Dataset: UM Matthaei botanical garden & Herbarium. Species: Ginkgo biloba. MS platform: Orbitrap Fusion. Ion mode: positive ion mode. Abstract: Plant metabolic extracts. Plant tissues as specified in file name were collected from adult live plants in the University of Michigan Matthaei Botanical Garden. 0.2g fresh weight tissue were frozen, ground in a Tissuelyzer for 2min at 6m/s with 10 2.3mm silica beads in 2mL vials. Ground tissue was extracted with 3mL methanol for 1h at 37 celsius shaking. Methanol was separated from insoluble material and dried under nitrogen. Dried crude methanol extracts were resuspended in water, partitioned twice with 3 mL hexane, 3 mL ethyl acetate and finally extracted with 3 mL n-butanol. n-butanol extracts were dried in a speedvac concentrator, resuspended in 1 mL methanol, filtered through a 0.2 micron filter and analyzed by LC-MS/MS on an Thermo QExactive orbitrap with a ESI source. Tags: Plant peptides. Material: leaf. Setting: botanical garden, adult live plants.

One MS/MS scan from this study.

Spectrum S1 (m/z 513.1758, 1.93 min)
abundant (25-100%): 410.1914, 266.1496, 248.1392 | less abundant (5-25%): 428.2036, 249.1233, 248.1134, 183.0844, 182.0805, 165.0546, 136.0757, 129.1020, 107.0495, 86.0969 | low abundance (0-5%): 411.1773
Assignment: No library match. Ranked ion formulas (unconfirmed): C20H29N6O8S+ 0.09. Fragments with one fitting formula: 136.0757 C8H10NO+, 129.1020 C6H13N2O+, 107.0495 C7H7O+, 86.0969 C5H12N+.
